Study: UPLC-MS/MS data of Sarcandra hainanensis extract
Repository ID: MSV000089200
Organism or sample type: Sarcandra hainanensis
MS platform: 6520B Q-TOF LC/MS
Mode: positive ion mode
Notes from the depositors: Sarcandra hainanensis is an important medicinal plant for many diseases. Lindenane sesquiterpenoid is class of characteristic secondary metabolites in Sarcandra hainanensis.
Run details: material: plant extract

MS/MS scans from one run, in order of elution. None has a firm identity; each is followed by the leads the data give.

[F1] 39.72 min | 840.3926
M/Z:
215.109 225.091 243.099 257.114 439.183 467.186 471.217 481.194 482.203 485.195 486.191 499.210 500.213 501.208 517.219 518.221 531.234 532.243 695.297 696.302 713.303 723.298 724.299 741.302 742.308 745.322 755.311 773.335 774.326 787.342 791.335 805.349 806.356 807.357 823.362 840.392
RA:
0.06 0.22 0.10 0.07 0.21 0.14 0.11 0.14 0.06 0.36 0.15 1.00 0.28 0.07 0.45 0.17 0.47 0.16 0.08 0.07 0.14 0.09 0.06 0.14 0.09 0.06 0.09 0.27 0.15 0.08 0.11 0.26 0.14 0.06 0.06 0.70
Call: Best ion formula, uncertain: C48H58NO12+. A better scan would help confirm this. Confidence 0.78.
Assigned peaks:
  243.099 C15H15O3+
  439.183 C21H29NO9+•
  481.194 C23H31NO10+•
  482.203 C23H32NO10+
  485.195 C30H29O6+
  499.210 C31H31O6+
  501.208 C27H33O9+
  517.219 C31H33O7+
  531.234 C32H35O7+
  696.302 C37H46NO12+
  713.303 C45H45O8+
  741.302 C46H45O9+ (C2H13NO3 lost)
  745.322 C42H49O12+ (C6H9N lost)
  773.335 C43H51NO12+•
  774.326 C46H48NO10+ (C2H10O2 lost)
  787.342 C48H51O10+ (2 H2O + NH3 lost)
  791.335 C47H51O11+ (CH7NO lost)
  805.349 C48H53O11+ (H2O + NH3 lost)
  806.356 C47H52NO11+ (CH6O lost)
  823.362 C48H55O12+ (NH3 lost)
  840.392 C48H58NO12+ (precursor)

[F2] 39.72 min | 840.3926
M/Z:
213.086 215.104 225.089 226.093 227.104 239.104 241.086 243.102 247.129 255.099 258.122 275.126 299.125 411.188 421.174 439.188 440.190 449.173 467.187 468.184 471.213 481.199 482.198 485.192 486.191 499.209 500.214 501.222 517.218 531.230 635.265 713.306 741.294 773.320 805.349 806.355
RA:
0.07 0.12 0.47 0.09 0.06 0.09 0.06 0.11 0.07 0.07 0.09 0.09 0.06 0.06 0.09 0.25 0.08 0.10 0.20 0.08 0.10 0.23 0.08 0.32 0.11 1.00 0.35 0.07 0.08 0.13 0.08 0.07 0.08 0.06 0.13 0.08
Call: Best ion formula, uncertain: C48H58NO12+. A better scan would help confirm this. Confidence 0.78.
Assigned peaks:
  215.104 C14H15O2+
  239.104 C16H15O2+
  241.086 C15H13O3+
  255.099 C16H15O3+
  275.126 C16H19O4+
  299.125 C18H19O4+
  439.188 C29H27O4+
  449.173 C30H25O4+
  467.187 C23H31O10+
  468.184 C22H30NO10+
  471.213 C30H31O5+
  481.199 C31H29O5+
  482.198 C23H32NO10+
  485.192 C30H29O6+
  499.209 C31H31O6+
  501.222 C31H33O6+
  517.218 C31H33O7+
  531.230 C24H37NO12+•
  635.265 C39H39O8+
  713.306 C45H45O8+
  805.349 C48H53O11+ (H2O + NH3 lost)
  806.355 C47H52NO11+ (CH6O lost)

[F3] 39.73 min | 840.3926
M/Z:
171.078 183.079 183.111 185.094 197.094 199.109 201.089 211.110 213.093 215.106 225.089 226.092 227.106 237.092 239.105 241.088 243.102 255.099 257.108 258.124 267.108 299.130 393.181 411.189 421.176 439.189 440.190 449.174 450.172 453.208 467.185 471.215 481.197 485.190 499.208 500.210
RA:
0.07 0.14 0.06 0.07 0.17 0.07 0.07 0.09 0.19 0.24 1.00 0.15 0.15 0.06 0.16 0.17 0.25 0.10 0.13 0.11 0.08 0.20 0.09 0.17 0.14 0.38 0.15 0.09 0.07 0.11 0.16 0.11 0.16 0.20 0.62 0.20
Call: Best ion formula, uncertain: C48H58NO12+. Confidence 0.70.
Assigned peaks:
  183.079 C13H11O+
  185.094 C13H13O+
  197.094 C14H13O+
  201.089 C13H13O2+
  211.110 C15H15O+
  215.106 C14H15O2+
  227.106 C15H15O2+
  239.105 C16H15O2+
  241.088 C18H11N+•
  243.102 C15H15O3+
  255.099 C16H15O3+
  258.124 C16H18O3+•
  267.108 C10H19O8+
  393.181 C28H25O2+
  411.189 C20H29NO8+•
  421.176 C29H25O3+
  439.189 C29H27O4+
  449.174 C30H25O4+
  450.172 C22H28NO9+
  453.208 C23H33O9+
  467.185 C30H27O5+
  471.215 C30H31O5+
  481.197 C31H29O5+
  485.190 C30H29O6+
  499.208 C31H31O6+

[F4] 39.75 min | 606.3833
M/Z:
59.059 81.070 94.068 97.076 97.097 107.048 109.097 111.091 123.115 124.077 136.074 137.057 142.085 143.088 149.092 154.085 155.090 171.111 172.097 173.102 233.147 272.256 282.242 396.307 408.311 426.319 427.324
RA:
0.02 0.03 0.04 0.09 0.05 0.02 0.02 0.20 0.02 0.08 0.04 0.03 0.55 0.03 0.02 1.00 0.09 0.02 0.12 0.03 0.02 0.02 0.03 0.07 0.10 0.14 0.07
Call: Mass differences fit C6H12O6 to 426.319. Small ions: 111.091 C6H11N2+, 97.076 C5H9N2+. No confident formula. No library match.

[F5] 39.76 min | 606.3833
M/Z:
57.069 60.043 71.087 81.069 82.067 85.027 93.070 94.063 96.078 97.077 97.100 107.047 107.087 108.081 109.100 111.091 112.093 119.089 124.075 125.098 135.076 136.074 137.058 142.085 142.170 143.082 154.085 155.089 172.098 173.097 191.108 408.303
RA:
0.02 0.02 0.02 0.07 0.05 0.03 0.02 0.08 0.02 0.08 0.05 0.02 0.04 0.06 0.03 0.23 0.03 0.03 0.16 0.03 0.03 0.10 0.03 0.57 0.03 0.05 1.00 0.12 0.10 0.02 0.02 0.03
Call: Small ions: 111.091 C6H11N2+, 108.081 C7H10N+, 81.069 C6H9+. No confident formula. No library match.

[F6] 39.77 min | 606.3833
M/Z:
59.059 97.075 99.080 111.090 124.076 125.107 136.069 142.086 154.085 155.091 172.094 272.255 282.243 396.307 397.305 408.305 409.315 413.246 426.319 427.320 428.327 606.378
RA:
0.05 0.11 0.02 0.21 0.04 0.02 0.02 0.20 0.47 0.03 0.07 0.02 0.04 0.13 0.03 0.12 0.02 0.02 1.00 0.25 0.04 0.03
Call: Mass differences fit C6H12O6 to 426.319. Small ions: 142.086 C7H12NO2+, 59.059 C2H7N2+. No confident formula. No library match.

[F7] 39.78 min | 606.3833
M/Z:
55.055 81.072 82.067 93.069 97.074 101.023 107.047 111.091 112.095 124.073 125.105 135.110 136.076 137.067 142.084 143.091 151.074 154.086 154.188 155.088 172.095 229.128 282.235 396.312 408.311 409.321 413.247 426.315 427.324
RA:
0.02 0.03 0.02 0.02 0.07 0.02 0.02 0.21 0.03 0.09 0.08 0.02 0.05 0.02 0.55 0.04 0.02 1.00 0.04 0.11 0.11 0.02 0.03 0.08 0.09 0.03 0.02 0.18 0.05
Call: Small ions: 154.086 C8H12NO2+, 136.076 C8H10NO+, 111.091 C6H11N2+. No confident formula. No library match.

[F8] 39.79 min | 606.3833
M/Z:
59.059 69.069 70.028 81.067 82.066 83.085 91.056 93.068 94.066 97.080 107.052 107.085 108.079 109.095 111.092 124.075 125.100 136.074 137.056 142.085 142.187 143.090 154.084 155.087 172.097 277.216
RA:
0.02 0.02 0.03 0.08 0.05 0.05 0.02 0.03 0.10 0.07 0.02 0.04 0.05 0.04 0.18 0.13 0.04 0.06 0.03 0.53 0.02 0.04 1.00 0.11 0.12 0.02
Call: Small ions: 111.092 C6H11N2+, 82.066 C5H8N+. No confident formula. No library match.

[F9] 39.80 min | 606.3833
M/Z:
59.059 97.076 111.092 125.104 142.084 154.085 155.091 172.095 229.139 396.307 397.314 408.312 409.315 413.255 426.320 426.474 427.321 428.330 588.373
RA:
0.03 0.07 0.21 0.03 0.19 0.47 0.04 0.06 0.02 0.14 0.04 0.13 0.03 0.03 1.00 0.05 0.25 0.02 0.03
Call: Mass differences fit C6H12O6 to 426.320. Small ions: 111.092 C6H11N2+, 97.076 C5H9N2+. Candidate ion formulas, none certain: C31H52N5O7+ (score 0.18, explains 94%). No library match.

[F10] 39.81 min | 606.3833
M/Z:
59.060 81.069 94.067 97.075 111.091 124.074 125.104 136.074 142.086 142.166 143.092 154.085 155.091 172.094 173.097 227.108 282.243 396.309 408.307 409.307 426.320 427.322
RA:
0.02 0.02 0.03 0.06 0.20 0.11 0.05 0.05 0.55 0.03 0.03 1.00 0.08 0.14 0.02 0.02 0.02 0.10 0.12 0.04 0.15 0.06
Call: Mass differences fit C6H12O6 to 426.320. Small ions: 97.075 C5H9N2+. No confident formula. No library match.

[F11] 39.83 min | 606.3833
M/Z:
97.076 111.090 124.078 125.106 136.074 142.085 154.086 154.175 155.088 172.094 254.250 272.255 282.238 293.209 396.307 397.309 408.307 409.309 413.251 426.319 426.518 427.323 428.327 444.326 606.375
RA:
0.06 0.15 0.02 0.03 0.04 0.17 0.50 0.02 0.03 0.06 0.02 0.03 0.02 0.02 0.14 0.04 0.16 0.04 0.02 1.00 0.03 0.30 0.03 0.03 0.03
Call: Mass differences fit C6H12O6 to 426.319. Small ions: 97.076 C5H9N2+. No confident formula. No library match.

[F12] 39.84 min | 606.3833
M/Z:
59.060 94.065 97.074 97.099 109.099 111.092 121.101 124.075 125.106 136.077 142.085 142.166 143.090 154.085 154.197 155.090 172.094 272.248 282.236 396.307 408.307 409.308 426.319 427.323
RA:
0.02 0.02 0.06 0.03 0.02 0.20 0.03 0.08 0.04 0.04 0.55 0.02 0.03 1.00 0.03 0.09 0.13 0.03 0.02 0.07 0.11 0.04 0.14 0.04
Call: Mass differences fit C6H12O6 to 426.319. Small ions: 111.092 C6H11N2+. No confident formula. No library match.

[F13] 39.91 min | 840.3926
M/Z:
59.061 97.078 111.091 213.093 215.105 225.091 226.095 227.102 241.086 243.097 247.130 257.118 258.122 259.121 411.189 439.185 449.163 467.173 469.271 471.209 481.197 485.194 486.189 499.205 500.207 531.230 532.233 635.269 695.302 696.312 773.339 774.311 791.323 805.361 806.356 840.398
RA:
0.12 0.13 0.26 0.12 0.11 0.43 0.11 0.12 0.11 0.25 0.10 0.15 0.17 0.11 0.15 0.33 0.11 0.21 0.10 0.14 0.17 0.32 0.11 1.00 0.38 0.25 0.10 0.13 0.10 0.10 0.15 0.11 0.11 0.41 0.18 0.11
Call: Small ions: 111.091 C6H11N2+, 59.061 C2H7N2+. No confident formula. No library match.

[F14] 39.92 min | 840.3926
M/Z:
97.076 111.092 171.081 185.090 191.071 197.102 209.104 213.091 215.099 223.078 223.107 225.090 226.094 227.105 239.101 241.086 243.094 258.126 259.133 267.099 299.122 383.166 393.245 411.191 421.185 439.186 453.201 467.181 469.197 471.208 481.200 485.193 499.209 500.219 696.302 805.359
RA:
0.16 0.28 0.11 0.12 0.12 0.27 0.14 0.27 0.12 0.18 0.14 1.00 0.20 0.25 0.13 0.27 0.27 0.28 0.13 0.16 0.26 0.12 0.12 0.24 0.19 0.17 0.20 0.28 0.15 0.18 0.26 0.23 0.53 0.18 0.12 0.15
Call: Mass differences fit H2O + NH3 to 805.359. Small ions: 111.092 C6H11N2+, 97.076 C5H9N2+. No confident formula. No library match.

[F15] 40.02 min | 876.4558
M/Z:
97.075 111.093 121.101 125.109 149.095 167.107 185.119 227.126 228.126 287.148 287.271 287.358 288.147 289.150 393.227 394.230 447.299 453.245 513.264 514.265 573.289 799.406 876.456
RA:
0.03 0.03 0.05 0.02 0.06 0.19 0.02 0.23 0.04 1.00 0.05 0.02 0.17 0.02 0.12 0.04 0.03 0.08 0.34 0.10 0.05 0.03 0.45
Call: Ion C42H70NO18+, likely [M+NH4]+ of C42H66O18; structure open. Class: Carboxylic acids and derivatives. A better scan would help confirm this. Confidence 0.83.
Assigned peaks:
  121.101 C9H13+
  149.095 C10H13O+
  167.107 C10H15O2+
  227.126 C12H19O4+
  287.148 C14H23O6+
  287.271 C21H35+
  393.227 C22H33O6+
  453.245 C24H37O8+
  513.264 C26H41O10+
  573.289 C28H45O12+
  876.456 C42H70NO18+ (precursor)

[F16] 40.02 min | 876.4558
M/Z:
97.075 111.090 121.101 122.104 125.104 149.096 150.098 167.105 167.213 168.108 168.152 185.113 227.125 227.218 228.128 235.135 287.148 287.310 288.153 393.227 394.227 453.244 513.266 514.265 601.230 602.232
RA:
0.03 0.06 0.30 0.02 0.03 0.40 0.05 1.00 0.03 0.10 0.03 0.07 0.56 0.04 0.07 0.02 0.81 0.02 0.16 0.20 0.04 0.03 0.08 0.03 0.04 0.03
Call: Ion C42H70NO18+, likely [M+NH4]+ of C42H66O18; structure open. Class: Carboxylic acids and derivatives. A better scan would help confirm this. Confidence 0.83.
Assigned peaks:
  121.101 C9H13+
  149.096 C10H13O+
  167.105 C10H15O2+
  287.148 C14H23O6+
  393.227 C22H33O6+
  513.266 C26H41O10+
